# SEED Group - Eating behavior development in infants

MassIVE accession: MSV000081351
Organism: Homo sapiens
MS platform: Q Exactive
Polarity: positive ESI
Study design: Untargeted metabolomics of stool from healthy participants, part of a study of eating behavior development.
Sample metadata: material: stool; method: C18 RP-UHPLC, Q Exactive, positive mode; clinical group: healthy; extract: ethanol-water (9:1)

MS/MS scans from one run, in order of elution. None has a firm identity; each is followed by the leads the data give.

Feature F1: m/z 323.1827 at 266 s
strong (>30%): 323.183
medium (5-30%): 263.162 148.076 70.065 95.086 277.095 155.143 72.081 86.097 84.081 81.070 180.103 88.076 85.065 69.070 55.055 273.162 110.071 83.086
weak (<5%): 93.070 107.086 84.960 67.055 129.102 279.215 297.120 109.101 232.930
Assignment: Losses from the precursor: C2H4O2 to 263.162. Small ions: 129.102 C6H13N2O+, 110.071 C5H8N3+, 109.101 C8H13+, 107.086 C8H11+, 95.086 C7H11+, 93.070 C7H9+, 88.076 C4H10NO+, 86.097 C5H12N+, 85.065 C5H9O+, 84.081 C5H10N+, 83.086 C6H11+, 81.070 C6H9+, 72.081 C4H10N+, 70.065 C4H8N+, 69.070 C5H9+, 67.055 C5H7+, 55.055 C4H7+. Formula candidates: C14H23N6O3+ 0.18.

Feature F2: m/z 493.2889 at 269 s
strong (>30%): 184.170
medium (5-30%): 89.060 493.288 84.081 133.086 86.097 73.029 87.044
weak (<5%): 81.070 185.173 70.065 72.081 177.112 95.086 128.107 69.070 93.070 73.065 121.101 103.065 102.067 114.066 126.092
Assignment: Tentative composition C24H42N2NaO7+. This ion alone may not settle the call. (p = 0.64).
Peak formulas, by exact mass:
m/z 493.288 precursor
m/z 184.170 C11H22NO+
m/z 87.044 C4H7O2+
m/z 86.097 C5H12N+
m/z 84.081 C5H10N+
m/z 81.070 C6H9+
m/z 73.029 C3H5O2+

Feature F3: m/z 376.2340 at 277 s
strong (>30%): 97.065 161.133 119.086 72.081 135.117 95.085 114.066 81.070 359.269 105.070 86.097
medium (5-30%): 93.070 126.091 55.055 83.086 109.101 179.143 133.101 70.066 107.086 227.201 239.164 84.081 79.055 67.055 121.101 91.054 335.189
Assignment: Tentative composition C18H34NO7+. A better scan would help confirm this. (p = 0.82).
Peak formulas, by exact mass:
m/z 239.164 C14H23O3+
m/z 227.201 C14H27O2+
m/z 179.143 C12H19O+
m/z 161.133 C12H17+
m/z 135.117 C10H15+
m/z 121.101 C9H13+
m/z 119.086 C9H11+
m/z 109.101 C8H13+
m/z 107.086 C8H11+
m/z 105.070 C8H9+
m/z 97.065 C6H9O+
m/z 95.085 C7H11+
m/z 93.070 C7H9+
m/z 91.054 C7H7+
m/z 83.086 C6H11+
m/z 81.070 C6H9+
m/z 79.055 C6H7+
m/z 67.055 C5H7+
m/z 55.055 C4H7+

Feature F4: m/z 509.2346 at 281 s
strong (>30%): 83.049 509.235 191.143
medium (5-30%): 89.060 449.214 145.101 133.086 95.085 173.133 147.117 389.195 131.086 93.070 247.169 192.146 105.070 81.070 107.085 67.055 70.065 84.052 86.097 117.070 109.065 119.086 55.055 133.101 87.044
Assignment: Losses from the precursor: C2H4O2 to 449.214. Small ions: 173.133 C13H17+, 147.117 C11H15+, 145.101 C11H13+, 131.086 C10H11+, 119.086 C9H11+, 117.070 C9H9+, 109.065 C7H9O+, 107.085 C8H11+, 105.070 C8H9+, 95.085 C7H11+, 93.070 C7H9+, 89.060 C4H9O2+, 87.044 C4H7O2+, 86.097 C5H12N+, 83.049 C5H7O+, 81.070 C6H9+, 70.065 C4H8N+, 67.055 C5H7+, 55.055 C4H7+. Formula candidates: C21H37N2O12+ 0.34.

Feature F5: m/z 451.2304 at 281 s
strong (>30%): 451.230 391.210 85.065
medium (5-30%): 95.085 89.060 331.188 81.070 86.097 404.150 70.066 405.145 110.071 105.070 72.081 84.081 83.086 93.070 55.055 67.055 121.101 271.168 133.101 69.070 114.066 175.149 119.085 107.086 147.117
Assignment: Losses from the precursor: C2H4O2 to 391.210, C6H12O6 to 271.168. Small ions: 147.117 C11H15+, 121.101 C9H13+, 119.085 C9H11+, 114.066 C4H8N3O+, 107.086 C8H11+, 105.070 C8H9+, 95.085 C7H11+, 93.070 C7H9+, 89.060 C4H9O2+, 86.097 C5H12N+, 85.065 C5H9O+, 84.081 C5H10N+, 83.086 C6H11+, 81.070 C6H9+, 72.081 C4H10N+, 70.066 C4H8N+, 69.070 C5H9+, 67.055 C5H7+, 55.055 C4H7+.

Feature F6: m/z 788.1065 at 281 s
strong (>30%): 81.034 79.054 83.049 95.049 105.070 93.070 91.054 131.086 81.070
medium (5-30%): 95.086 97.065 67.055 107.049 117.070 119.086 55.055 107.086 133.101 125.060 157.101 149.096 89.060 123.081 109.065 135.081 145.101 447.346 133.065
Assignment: Small ions: 157.101 C12H13+, 149.096 C10H13O+, 145.101 C11H13+, 135.081 C9H11O+, 131.086 C10H11+, 125.060 C7H9O2+, 123.081 C8H11O+, 119.086 C9H11+, 117.070 C9H9+, 109.065 C7H9O+, 107.086 C8H11+, 107.049 C7H7O+, 105.070 C8H9+, 97.065 C6H9O+, 95.086 C7H11+, 95.049 C6H7O+, 93.070 C7H9+, 91.054 C7H7+, 89.060 C4H9O2+, 83.049 C5H7O+, 81.070 C6H9+, 81.034 C5H5O+, 79.054 C6H7+, 67.055 C5H7+, 55.055 C4H7+.

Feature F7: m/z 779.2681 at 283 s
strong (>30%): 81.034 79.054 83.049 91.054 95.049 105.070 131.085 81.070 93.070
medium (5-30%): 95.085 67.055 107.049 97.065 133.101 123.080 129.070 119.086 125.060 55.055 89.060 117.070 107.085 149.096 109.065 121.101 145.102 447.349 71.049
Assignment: Small ions: 149.096 C10H13O+, 145.102 C11H13+, 131.085 C10H11+, 129.070 C10H9+, 125.060 C7H9O2+, 123.080 C8H11O+, 121.101 C9H13+, 119.086 C9H11+, 117.070 C9H9+, 109.065 C7H9O+, 107.085 C8H11+, 107.049 C7H7O+, 105.070 C8H9+, 97.065 C6H9O+, 95.085 C7H11+, 95.049 C6H7O+, 93.070 C7H9+, 91.054 C7H7+, 89.060 C4H9O2+, 83.049 C5H7O+, 81.070 C6H9+, 81.034 C5H5O+, 79.054 C6H7+, 71.049 C4H7O+, 67.055 C5H7+, 55.055 C4H7+.

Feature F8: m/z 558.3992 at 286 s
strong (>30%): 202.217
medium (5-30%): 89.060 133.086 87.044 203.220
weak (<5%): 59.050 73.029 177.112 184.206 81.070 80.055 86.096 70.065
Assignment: Tentative composition C30H56NO8+. (p = 0.63).
Peak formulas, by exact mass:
m/z 202.217 C12H28NO+
m/z 87.044 C4H7O2+
m/z 73.029 C3H5O2+
m/z 59.050 C3H7O+

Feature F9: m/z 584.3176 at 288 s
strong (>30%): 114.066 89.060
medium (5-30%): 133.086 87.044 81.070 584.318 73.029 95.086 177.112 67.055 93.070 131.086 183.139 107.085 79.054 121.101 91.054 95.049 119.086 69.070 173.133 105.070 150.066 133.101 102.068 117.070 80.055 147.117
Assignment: Small ions: 173.133 C13H17+, 147.117 C11H15+, 131.086 C10H11+, 121.101 C9H13+, 119.086 C9H11+, 117.070 C9H9+, 114.066 C4H8N3O+, 107.085 C8H11+, 105.070 C8H9+, 95.086 C7H11+, 95.049 C6H7O+, 93.070 C7H9+, 91.054 C7H7+, 89.060 C4H9O2+, 87.044 C4H7O2+, 81.070 C6H9+, 79.054 C6H7+, 73.029 C3H5O2+, 69.070 C5H9+, 67.055 C5H7+.

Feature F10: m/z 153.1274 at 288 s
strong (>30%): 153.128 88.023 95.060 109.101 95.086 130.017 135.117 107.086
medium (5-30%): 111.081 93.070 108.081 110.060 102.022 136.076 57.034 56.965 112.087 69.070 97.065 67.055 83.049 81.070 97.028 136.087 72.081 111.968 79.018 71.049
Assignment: Ion formula C10H17O+; adduct and structure open.

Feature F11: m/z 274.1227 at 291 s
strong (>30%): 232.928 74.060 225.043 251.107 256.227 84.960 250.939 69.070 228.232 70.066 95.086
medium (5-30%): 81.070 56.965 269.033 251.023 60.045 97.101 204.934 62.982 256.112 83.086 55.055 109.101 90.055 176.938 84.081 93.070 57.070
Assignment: Losses from the precursor: H2O to 256.112. Small ions: 109.101 C8H13+, 97.101 C7H13+, 95.086 C7H11+, 93.070 C7H9+, 90.055 C3H8NO2+, 84.081 C5H10N+, 83.086 C6H11+, 81.070 C6H9+, 74.060 C3H8NO+, 70.066 C4H8N+, 69.070 C5H9+, 60.045 C2H6NO+, 57.070 C4H9+, 55.055 C4H7+.

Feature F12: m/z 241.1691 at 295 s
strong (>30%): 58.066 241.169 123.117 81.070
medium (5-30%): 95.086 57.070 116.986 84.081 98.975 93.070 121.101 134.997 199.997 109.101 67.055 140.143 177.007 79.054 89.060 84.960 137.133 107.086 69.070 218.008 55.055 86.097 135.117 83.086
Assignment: Small ions: 140.143 C9H18N+, 137.133 C10H17+, 135.117 C10H15+, 123.117 C9H15+, 121.101 C9H13+, 109.101 C8H13+, 107.086 C8H11+, 95.086 C7H11+, 93.070 C7H9+, 86.097 C5H12N+, 84.081 C5H10N+, 83.086 C6H11+, 81.070 C6H9+, 79.054 C6H7+, 69.070 C5H9+, 67.055 C5H7+, 58.066 C3H8N+, 57.070 C4H9+, 55.055 C4H7+. Formula candidates: C16H21N2+ 0.32.

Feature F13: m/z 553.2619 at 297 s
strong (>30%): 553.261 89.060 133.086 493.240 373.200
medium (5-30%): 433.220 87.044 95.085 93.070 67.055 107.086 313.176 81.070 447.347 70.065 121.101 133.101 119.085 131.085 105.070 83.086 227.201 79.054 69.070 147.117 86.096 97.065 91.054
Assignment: Losses from the precursor: C2H4O2 to 493.240, C6H12O6 to 373.200. Small ions: 147.117 C11H15+, 131.085 C10H11+, 121.101 C9H13+, 119.085 C9H11+, 107.086 C8H11+, 105.070 C8H9+, 97.065 C6H9O+, 95.085 C7H11+, 93.070 C7H9+, 91.054 C7H7+, 89.060 C4H9O2+, 87.044 C4H7O2+, 86.096 C5H12N+, 83.086 C6H11+, 81.070 C6H9+, 79.054 C6H7+, 70.065 C4H8N+, 69.070 C5H9+, 67.055 C5H7+.

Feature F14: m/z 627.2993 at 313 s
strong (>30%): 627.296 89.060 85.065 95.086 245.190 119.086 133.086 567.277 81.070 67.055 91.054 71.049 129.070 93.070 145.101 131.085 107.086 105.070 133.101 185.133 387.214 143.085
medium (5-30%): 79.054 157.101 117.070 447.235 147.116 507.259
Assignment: Tentative composition C29H48NaO13+. This ion alone may not settle the call. (p = 0.67).
Peak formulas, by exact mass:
m/z 627.296 precursor
m/z 567.277 C27H44NaO11+ (C2H4O2 lost)
m/z 447.235 C23H36NaO7+
m/z 387.214 C21H32NaO5+
m/z 245.190 C17H25O+
m/z 185.133 C14H17+
m/z 157.101 C12H13+
m/z 147.116 C11H15+
m/z 145.101 C11H13+
m/z 143.085 C11H11+
m/z 131.085 C10H11+
m/z 129.070 C10H9+
m/z 119.086 C9H11+
m/z 117.070 C9H9+
m/z 107.086 C8H11+
m/z 105.070 C8H9+
m/z 95.086 C7H11+
m/z 93.070 C7H9+
m/z 91.054 C7H7+
m/z 89.060 C4H9O2+
m/z 85.065 C5H9O+
m/z 81.070 C6H9+
m/z 79.054 C6H7+
m/z 71.049 C4H7O+
m/z 67.055 C5H7+

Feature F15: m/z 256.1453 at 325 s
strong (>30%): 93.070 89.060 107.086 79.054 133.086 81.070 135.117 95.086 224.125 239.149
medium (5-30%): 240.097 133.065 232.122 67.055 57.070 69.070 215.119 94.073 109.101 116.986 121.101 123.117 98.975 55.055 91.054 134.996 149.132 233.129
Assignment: Small ions: 149.132 C11H17+, 135.117 C10H15+, 123.117 C9H15+, 121.101 C9H13+, 109.101 C8H13+, 107.086 C8H11+, 95.086 C7H11+, 93.070 C7H9+, 91.054 C7H7+, 81.070 C6H9+, 79.054 C6H7+, 69.070 C5H9+, 67.055 C5H7+, 57.070 C4H9+, 55.055 C4H7+.

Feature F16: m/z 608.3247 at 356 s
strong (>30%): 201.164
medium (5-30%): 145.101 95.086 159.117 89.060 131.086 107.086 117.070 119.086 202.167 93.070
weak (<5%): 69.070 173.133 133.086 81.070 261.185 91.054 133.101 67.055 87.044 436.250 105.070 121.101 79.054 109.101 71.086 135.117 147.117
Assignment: Tentative composition C28H50NO13+. A better scan would help confirm this. (p = 0.69).
Peak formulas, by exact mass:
m/z 261.185 C17H25O2+
m/z 201.164 C15H21+
m/z 173.133 C13H17+
m/z 159.117 C12H15+
m/z 145.101 C11H13+
m/z 131.086 C10H11+
m/z 119.086 C9H11+
m/z 117.070 C9H9+
m/z 107.086 C8H11+
m/z 95.086 C7H11+
m/z 93.070 C7H9+
m/z 91.054 C7H7+
m/z 89.060 C4H9O2+
m/z 81.070 C6H9+
m/z 69.070 C5H9+

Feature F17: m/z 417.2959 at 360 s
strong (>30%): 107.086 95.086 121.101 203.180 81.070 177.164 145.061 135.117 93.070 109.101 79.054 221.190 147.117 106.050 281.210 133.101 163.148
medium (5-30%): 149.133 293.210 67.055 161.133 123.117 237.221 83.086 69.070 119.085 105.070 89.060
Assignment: Ion C21H41N2O6+, likely [M+H]+ of C21H40N2O6; structure open. Class: Carboxylic acids and derivatives. A better scan would help confirm this. (p = 0.92).
Structure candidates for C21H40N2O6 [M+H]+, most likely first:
CCCCCCCCCCCCCC(O)CC(=O)NCC(=O)NC(CO)C(=O)O (in silico): 0.13
CC(C)CCCCCCCCCCC(O)CC(=O)NCC(=O)NC(CO)C(=O)O (in silico): 0.05
something else: 0.82
Peak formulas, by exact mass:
m/z 293.210 C18H29O3+
m/z 281.210 C17H29O3+
m/z 237.221 C16H29O+
m/z 221.190 C15H25O+
m/z 203.180 C15H23+
m/z 177.164 C13H21+
m/z 163.148 C12H19+
m/z 161.133 C12H17+
m/z 149.133 C11H17+
m/z 147.117 C11H15+
m/z 145.061 C5H9N2O3+
m/z 135.117 C10H15+
m/z 123.117 C9H15+
m/z 121.101 C9H13+
m/z 119.085 C9H11+
m/z 109.101 C8H13+
m/z 107.086 C8H11+
m/z 106.050 C3H8NO3+
m/z 105.070 C8H9+
m/z 95.086 C7H11+
m/z 93.070 C7H9+
m/z 83.086 C6H11+
m/z 81.070 C6H9+
m/z 79.054 C6H7+
m/z 69.070 C5H9+
m/z 67.055 C5H7+

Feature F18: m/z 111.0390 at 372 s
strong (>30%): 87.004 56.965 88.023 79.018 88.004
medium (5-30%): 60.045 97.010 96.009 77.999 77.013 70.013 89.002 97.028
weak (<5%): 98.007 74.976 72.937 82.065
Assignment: Small ions: 60.045 C2H6NO+.

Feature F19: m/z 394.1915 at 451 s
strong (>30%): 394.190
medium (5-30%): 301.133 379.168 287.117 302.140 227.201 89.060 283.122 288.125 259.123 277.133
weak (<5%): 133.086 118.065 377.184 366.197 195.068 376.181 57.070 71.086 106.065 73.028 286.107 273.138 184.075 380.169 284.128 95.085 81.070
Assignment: Tentative composition C26H24N3O+. (p = 0.58).
Peak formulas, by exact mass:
m/z 394.190 precursor
m/z 379.168 C25H21N3O+•
m/z 376.181 C26H22N3+ (H2O lost)
m/z 366.197 C25H24N3+ (CO lost)
m/z 302.140 C20H18N2O+•
m/z 301.133 C20H17N2O+ (C6H7N lost)
m/z 288.125 C19H16N2O+•
m/z 287.117 C19H15N2O+
m/z 283.122 C20H15N2+
m/z 277.133 C18H17N2O+
m/z 273.138 C19H17N2+
m/z 259.123 C18H15N2+
m/z 195.068 C13H9NO+•
m/z 184.075 C12H10NO+
m/z 118.065 C8H8N+
m/z 106.065 C7H8N+
m/z 95.085 C7H11+
m/z 81.070 C6H9+
m/z 71.086 C5H11+
m/z 57.070 C4H9+
